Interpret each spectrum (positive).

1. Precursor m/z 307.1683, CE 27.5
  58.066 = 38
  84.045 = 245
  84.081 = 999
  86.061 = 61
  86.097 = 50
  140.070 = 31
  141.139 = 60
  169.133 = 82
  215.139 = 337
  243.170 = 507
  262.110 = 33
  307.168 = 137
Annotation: Ranked ion formulas (unconfirmed): C13H27N2O4S+ (89% of fragment height). Top candidate: [M+H]+ of C13H26N2O4S. If C13H27N2O4S+: peaks explained: 243.170 C12H23N2O3+, 215.139 C10H19N2O3+, 169.133 C9H17N2O+, 141.139 C8H17N2+, 86.097 C5H12N+, 86.061 C4H8NO+, 84.081 C5H10N+, 84.045 C4H6NO+.

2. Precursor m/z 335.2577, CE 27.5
  55.055 = 142 (C4H7+)
  57.034 = 226 (C3H5O+)
  67.055 = 716 (C5H7+)
  69.071 = 140 (C5H9+)
  79.055 = 361 (C6H7+)
  81.071 = 757 (C6H9+)
  91.055 = 177 (C7H7+)
  93.070 = 321 (C7H9+)
  95.086 = 567 (C7H11+)
  107.086 = 246 (C8H11+)
  109.101 = 295 (C8H13+)
  121.101 = 160 (C9H13+)
  135.117 = 139 (C10H15+)
  335.258 = 999 (C21H35O3+ precursor)
Annotation: A weak lead: MG 18:3, C21H36O4, [M+H-H2O]+. Estimated probability 0.60.

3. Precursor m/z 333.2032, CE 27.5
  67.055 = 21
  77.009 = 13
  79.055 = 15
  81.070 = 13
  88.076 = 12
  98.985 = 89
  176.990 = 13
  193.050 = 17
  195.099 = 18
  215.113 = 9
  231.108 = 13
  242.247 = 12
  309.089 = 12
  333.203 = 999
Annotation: Small ions: 88.076 C4H10NO+, 81.070 C6H9+, 79.055 C6H7+.

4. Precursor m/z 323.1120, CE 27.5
  89.039 = 60 (C7H5+)
  117.034 = 216 (C8H5O+)
  137.060 = 39
  145.028 = 579 (C9H5O2+ (C7H14O5 lost))
  149.060 = 89 (C9H9O2+ (C7H10O5 lost))
  177.055 = 999 (C10H9O3+ (C6H10O4 lost))
  231.065 = 32
  305.102 = 34
Annotation: Tentatively COc1cc(C=CC(=O)OC2C(C)OC(O)C(O)C2O)ccc1O or a related isomer (C16H20O8, [M+H-H2O]+). Likely class: Cinnamic acids and derivatives. Estimated probability 0.52.
Chance of each structure for C16H20O8 [M+H-H2O]+: COc1cc(C=CC(=O)OC2C(C)OC(O)C(O)C2O)ccc1O 0.40; COc1cc(C=CC(=O)OC2C(O)C(C)OC(O)C2O)ccc1O 0.06; COc1cc(C=CC(=O)OC2C(O)OC(C)C(O)C2O)ccc1O 0.06; none of these 0.48

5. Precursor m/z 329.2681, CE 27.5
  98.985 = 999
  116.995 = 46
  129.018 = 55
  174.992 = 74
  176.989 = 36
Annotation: Tentative composition C19H37O4+. Some main peaks are unassigned, so the spectrum may be mixed.

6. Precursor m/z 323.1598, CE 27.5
  86.097 = 74 (C5H12N+)
  122.060 = 221 (C7H8NO+)
  124.076 = 208 (C7H10NO+ (C9H13NO4 lost))
  136.076 = 808 (C8H10NO+ (C8H13NO4 lost))
  138.091 = 111 (C8H12NO+ (C8H11NO4 lost))
  145.028 = 101 (C9H5O2+ (C7H18N2O3 lost))
  150.055 = 138 (C8H8NO2+ (C8H15NO3 lost))
  152.071 = 105 (C8H10NO2+ (C8H13NO3 lost))
  154.086 = 157 (C8H12NO2+ (C8H11NO3 lost))
  164.071 = 999 (C9H10NO2+ (C7H13NO3 lost))
  177.055 = 193 (C10H9O3+ (C6H14N2O2 lost))
  182.081 = 171 (C9H12NO3+ (C7H11NO2 lost))
  287.139 = 490 (C16H19N2O3+ (2 H2O lost))
  305.149 = 232 (C16H21N2O4+ (H2O lost))
Annotation: Tentative composition C16H23N2O5+. The call may need more than this one scan. Estimated probability 0.66.

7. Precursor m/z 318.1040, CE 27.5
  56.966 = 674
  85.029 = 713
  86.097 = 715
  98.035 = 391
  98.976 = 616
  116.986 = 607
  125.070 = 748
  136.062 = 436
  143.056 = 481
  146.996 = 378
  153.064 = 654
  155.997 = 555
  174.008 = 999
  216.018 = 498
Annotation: Small ions: 136.062 C5H6N5+, 98.035 C3H4N3O+, 86.097 C5H12N+, 85.029 C4H5O2+. Possible markers: 136.062 (protonated adenine), 86.097 (leucine or isoleucine immonium).

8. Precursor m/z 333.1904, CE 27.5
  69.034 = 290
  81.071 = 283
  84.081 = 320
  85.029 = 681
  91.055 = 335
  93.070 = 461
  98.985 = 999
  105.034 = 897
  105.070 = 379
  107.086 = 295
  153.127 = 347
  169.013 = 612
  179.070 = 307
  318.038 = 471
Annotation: Precursor loses C6H12O6 to 153.127. Small ions: 153.127 C10H17O+, 107.086 C8H11+, 105.070 C8H9+, 93.070 C7H9+, 91.055 C7H7+, 85.029 C4H5O2+, 84.081 C5H10N+, 81.071 C6H9+. Possible markers: 91.055 (benzyl or tropylium), 84.081 (lysine or pipecolate immonium).

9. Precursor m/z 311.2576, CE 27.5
  55.055 = 642 (C4H7+)
  57.034 = 259 (C3H5O+)
  57.071 = 309 (C4H9+)
  67.055 = 150 (C5H7+)
  69.071 = 773 (C5H9+)
  71.086 = 192 (C5H11+)
  81.071 = 208 (C6H9+)
  83.086 = 605 (C6H11+)
  95.086 = 164 (C7H11+)
  97.102 = 474 (C7H13+)
  111.117 = 157 (C8H15+)
  252.232 = 220
  270.243 = 268
  311.258 = 999 (C19H35O3+ precursor)
Annotation: A weak lead: MG 16:1, C19H36O4, [M+H-H2O]+. Estimated probability 0.51.

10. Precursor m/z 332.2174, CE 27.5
  60.045 = 193 (C2H6NO+)
  69.071 = 77 (C5H9+)
  86.097 = 999 (C5H12N+)
  87.056 = 64 (C3H7N2O+)
  98.985 = 110
  128.107 = 82 (C7H14NO+)
  132.102 = 90 (C6H14NO2+)
  169.013 = 69 (C7H5O5+ (C8H25N3 lost))
  173.128 = 622 (C8H17N2O2+ (C7H13NO3 lost))
  201.123 = 208 (C9H17N2O3+ (C6H13NO2 lost))
  219.134 = 153 (C9H19N2O4+ (C6H11NO lost))
  227.117 = 90
  287.139 = 56
  318.037 = 74
Annotation: Tentatively Leu-Ser-Ile, CCC(C)C(NC(=O)C(CO)NC(=O)C(N)CC(C)C)C(=O)O or a related isomer (C15H29N3O5, [M+H]+). Estimated probability 0.50.
Chance of each structure for C15H29N3O5 [M+H]+: Ile-Ser-Ile, CCC(C)C(N)C(=O)NC(CO)C(=O)NC(C(=O)O)C(C)CC 0.11; Leu-Ser-Leu, CC(C)CC(N)C(=O)NC(CO)C(=O)NC(CC(C)C)C(=O)O 0.06; Ile-Ser-Leu, CCC(C)C(N)C(=O)NC(CO)C(=O)NC(CC(C)C)C(=O)O 0.04; Leu-Ser-Ile, CCC(C)C(NC(=O)C(CO)NC(=O)C(N)CC(C)C)C(=O)O 0.04; none of these 0.75

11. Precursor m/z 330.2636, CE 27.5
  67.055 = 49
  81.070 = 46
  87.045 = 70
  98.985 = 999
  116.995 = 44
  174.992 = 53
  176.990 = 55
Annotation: Ion C18H36NO4+, likely [M+NH4]+ of C18H32O4; structure open. Some main peaks are unassigned, so the spectrum may be mixed.

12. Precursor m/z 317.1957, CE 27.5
  69.034 = 92 (C4H5O+)
  79.055 = 115 (C6H7+)
  81.070 = 999 (C6H9+)
  85.029 = 518 (C4H5O2+)
  93.070 = 140 (C7H9+)
  95.086 = 191 (C7H11+)
  105.070 = 97 (C8H9+)
  107.086 = 160 (C8H11+)
  119.086 = 92 (C9H11+ (C7H18O6 lost))
  127.039 = 118 (C6H7O3+ (C10H22O3 lost))
  137.132 = 308 (C10H17+ (C6H12O6 lost))
  153.018 = 213 (C7H5O4+ (C9H24O2 lost))
  285.040 = 102
  302.042 = 254
Annotation: Ion C16H29O6+, likely [M+H]+ of C16H28O6; structure open. Estimated probability 0.87.

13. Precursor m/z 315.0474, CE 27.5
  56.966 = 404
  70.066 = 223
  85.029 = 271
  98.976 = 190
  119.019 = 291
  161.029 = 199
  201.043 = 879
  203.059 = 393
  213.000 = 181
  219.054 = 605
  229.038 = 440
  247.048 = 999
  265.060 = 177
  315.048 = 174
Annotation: Unassigned.

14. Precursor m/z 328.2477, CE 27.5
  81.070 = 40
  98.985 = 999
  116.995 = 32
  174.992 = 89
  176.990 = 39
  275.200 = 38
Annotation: Ion C18H34NO4+, likely [M+NH4]+ of C18H30O4; structure open. Some main peaks are unassigned, so the spectrum may be mixed.

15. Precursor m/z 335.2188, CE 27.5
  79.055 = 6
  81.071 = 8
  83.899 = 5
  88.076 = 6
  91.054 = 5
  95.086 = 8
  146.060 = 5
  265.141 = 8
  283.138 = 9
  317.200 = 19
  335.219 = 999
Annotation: Tentative composition C18H32NaO4+. The call may need more than this one scan.

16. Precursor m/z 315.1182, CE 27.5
  55.055 = 65 (C4H7+)
  70.066 = 47 (C4H8N+)
  82.066 = 610 (C5H8N+)
  85.029 = 49 (C4H5O2+)
  97.029 = 58 (C5H5O2+)
  153.066 = 999 (C7H9N2O2+ (C6H10O5 lost))
  195.076 = 121 (C9H11N2O3+ (C4H8O4 lost))
Annotation: Ion C13H19N2O7+, likely [M+H]+ of C13H18N2O7; structure open. Estimated probability 0.74.

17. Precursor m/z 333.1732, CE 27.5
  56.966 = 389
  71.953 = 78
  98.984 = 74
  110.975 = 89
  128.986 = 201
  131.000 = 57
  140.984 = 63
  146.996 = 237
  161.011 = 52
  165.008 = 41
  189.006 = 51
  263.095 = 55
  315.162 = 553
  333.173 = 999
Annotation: Likely calcium adduct ion: CaC18H29O3+. Estimated probability 0.52.

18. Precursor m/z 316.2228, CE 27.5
  86.097 = 999 (C5H12N+)
  153.018 = 301 (C7H5O4+ (C8H25N3 lost))
  157.133 = 514 (C8H17N2O+ (C7H13NO3 lost))
  185.128 = 191 (C9H17N2O2+ (C6H13NO2 lost))
  217.049 = 60
  228.041 = 69
  229.050 = 141
  245.044 = 76
  246.052 = 57
  257.044 = 77
  273.039 = 64
  274.047 = 132
  285.039 = 150
  302.042 = 421
Annotation: Tentative composition C15H30N3O4+. Estimated probability 0.55.
Chance of each structure for C15H29N3O4 [M+H]+: Leu-Ala-Leu, CC(C)CC(N)C(=O)NC(C)C(=O)NC(CC(C)C)C(=O)O 0.14; Ala-Leu-Leu, CC(C)CC(NC(=O)C(CC(C)C)NC(=O)C(C)N)C(=O)O 0.07; Ala-Ile-Ile, CCC(C)C(NC(=O)C(NC(=O)C(C)N)C(C)CC)C(=O)O 0.05; Ala-Ile-Leu, CCC(C)C(NC(=O)C(C)N)C(=O)NC(CC(C)C)C(=O)O 0.04; Ala-Leu-Ile, CCC(C)C(NC(=O)C(CC(C)C)NC(=O)C(C)N)C(=O)O 0.04; none of these 0.66

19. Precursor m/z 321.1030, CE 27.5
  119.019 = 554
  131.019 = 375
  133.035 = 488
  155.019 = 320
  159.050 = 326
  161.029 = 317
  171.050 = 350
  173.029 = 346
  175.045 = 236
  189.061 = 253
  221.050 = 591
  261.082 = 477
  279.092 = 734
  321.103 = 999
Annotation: Precursor loses C2H2O to 279.092, C2H4O2 to 261.082, C5H8O4 to 189.061, C6H10O5 to 159.050.

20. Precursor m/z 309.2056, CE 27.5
  55.019 = 295 (C3H3O+)
  67.055 = 353 (C5H7+)
  79.055 = 192 (C6H7+)
  81.070 = 197 (C6H9+)
  83.050 = 281 (C5H7O+)
  91.055 = 174 (C7H7+)
  93.070 = 229 (C7H9+)
  95.086 = 215 (C7H11+)
  97.065 = 233 (C6H9O+)
  99.044 = 180 (C5H7O2+)
  111.044 = 999 (C6H7O2+ (C12H22O2 lost))
  153.091 = 203 (C9H13O2+ (C9H16O2 lost))
  291.195 = 322
  309.206 = 207 (C18H29O4+ precursor)
Annotation: A weak lead: FA 18:4;O2, C18H28O4, [M+H]+. Estimated probability 0.56.

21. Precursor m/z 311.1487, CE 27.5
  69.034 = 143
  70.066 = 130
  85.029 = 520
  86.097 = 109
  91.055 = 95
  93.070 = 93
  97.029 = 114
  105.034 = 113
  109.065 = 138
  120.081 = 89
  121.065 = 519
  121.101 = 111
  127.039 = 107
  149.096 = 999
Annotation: Precursor loses C6H10O5 to 149.096. Small ions: 149.096 C10H13O+, 127.039 C6H7O3+, 121.101 C9H13+, 121.065 C8H9O+, 120.081 C8H10N+, 109.065 C7H9O+, 97.029 C5H5O2+, 93.070 C7H9+, 91.055 C7H7+, 85.029 C4H5O2+.

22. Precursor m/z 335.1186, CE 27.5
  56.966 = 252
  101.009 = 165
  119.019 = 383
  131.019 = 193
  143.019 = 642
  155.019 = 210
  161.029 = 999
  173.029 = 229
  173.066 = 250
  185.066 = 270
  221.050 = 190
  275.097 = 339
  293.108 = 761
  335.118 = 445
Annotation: Precursor loses C2H2O to 293.108, C2H4O2 to 275.097, C6H10O5 to 173.066.

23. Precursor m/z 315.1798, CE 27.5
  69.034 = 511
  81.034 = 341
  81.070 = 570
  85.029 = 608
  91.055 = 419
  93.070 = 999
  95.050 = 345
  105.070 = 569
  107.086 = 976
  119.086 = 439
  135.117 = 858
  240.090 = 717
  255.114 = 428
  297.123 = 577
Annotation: Precursor loses C6H12O6 to 135.117. Small ions: 135.117 C10H15+, 119.086 C9H11+, 107.086 C8H11+, 105.070 C8H9+, 95.050 C6H7O+, 93.070 C7H9+, 91.055 C7H7+, 85.029 C4H5O2+, 81.070 C6H9+. Possible markers: 91.055 (benzyl or tropylium).

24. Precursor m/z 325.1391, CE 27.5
  69.034 = 136 (C4H5O+)
  71.050 = 47 (C4H7O+)
  81.034 = 164 (C5H5O+)
  99.044 = 68 (C5H7O2+)
  118.065 = 52 (C8H8N+)
  145.076 = 66 (C9H9N2+ (C6H12O6 lost))
  147.092 = 68 (C9H11N2+ (C6H10O6 lost))
  173.071 = 108 (C10H9N2O+ (C5H12O5 lost))
  175.087 = 51 (C10H11N2O+ (C5H10O5 lost))
  191.081 = 999 (C10H11N2O2+ (piece *n1c(=O)c(=O)[nH]c2cc(C)c(C)cc21))
  307.129 = 331 (C15H19N2O5+ (H2O lost))
  325.139 = 230 (C15H21N2O6+ precursor)
Annotation: Likely Quinoxalinedione + 2Methyl +, Cc1cc2[nH]c(=O)c(=O)n(CC(O)C(O)C(O)CO)c2cc1C (C15H20N2O6, [M+H]+). Estimated probability 0.84.
Chance of each structure for C15H20N2O6 [M+H]+: Quinoxalinedione + 2Methyl +, Cc1cc2[nH]c(=O)c(=O)n(CC(O)C(O)C(O)CO)c2cc1C 0.84; none of these 0.16

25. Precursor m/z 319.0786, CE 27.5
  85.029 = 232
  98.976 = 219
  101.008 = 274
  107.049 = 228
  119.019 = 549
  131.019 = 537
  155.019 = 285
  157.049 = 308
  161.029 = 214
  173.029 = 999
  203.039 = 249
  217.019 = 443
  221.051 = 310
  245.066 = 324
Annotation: Small ions: 107.049 C7H7O+, 85.029 C4H5O2+.

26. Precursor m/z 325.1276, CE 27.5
  81.070 = 249 (C6H9+)
  83.050 = 430 (C5H7O+)
  91.055 = 267 (C7H7+)
  93.070 = 310 (C7H9+)
  105.070 = 308 (C8H9+)
  107.086 = 248 (C8H11+)
  119.086 = 232 (C9H11+)
  133.101 = 424 (C10H13+ (C6H8O7 lost))
  137.060 = 307 (C8H9O2+ (C8H12O5 lost))
  147.117 = 216 (C11H15+ (C5H6O7 lost))
  161.096 = 459 (C11H13O+ (C5H8O6 lost))
  175.112 = 577 (C12H15O+ (C4H6O6 lost))
  203.106 = 362 (C13H15O2+ (C3H6O5 lost))
  221.117 = 999 (C13H17O3+ (C3H4O4 lost))
Annotation: Ion C16H21O7+, likely [M+H]+ of C16H20O7; structure open. Estimated probability 0.84.

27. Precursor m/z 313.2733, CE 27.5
  55.055 = 89 (C4H7+)
  57.034 = 233 (C3H5O+)
  57.071 = 698 (C4H9+)
  67.055 = 150 (C5H7+)
  69.071 = 108 (C5H9+)
  71.086 = 433 (C5H11+)
  81.070 = 209 (C6H9+)
  83.086 = 134 (C6H11+)
  85.102 = 240 (C6H13+)
  95.086 = 257 (C7H11+)
  97.101 = 71 (C7H13+)
  109.102 = 115 (C8H13+)
  257.247 = 57
  313.273 = 999 (C19H37O3+ precursor)
Annotation: Likely the lipid MG 16:0 (C19H38O4, [M+H-H2O]+). Estimated probability 0.84.

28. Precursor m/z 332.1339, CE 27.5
  69.034 = 81 (C4H5O+)
  70.052 = 35
  85.029 = 93 (C4H5O2+)
  97.029 = 38
  108.081 = 999 (C7H10N+)
  123.068 = 40
  124.076 = 230 (C7H10NO+)
  134.060 = 98 (C8H8NO+ (C6H14O7 lost))
  136.076 = 129 (C8H10NO+ (C6H12O7 lost))
  152.071 = 685 (C8H10NO2+ (C6H12O6 lost))
  153.055 = 41 (C8H9O3+ (C6H13NO5 lost))
  170.081 = 80 (C8H12NO3+ (C6H10O5 lost))
  314.123 = 372 (C14H20NO7+ (H2O lost))
  332.134 = 490 (C14H22NO8+ precursor)
Annotation: Tentatively Pyridoxine + O-Hex, Cc1ncc(COC2OC(CO)C(O)C(O)C2O)c(CO)c1O or a related isomer (C14H21NO8, [M+H]+). Estimated probability 0.68.
Chance of each structure for C14H21NO8 [M+H]+: Pyridoxine + O-Hex, Cc1ncc(COC2OC(CO)C(O)C(O)C2O)c(CO)c1O 0.24; Cc1ncc(COCC2OC(O)C(O)C(O)C2O)c(CO)c1O 0.06; Cc1ncc(COC2(CO)OC(CO)C(O)C2O)c(CO)c1O 0.04; none of these 0.66

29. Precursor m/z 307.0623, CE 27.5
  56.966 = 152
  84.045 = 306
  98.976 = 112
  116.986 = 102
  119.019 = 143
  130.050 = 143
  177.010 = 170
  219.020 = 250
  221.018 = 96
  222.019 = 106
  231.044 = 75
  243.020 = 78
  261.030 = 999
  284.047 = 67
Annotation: Small ions: 84.045 C4H6NO+. Possible markers: 84.045 (glutamate or glutamine fragment).

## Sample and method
Species named by the depositors: Opuntia dillenii
Acquired on: Q Exactive
Study: Reference metabolome of Opuntia dillenii, several tissues, redundant spectra removed
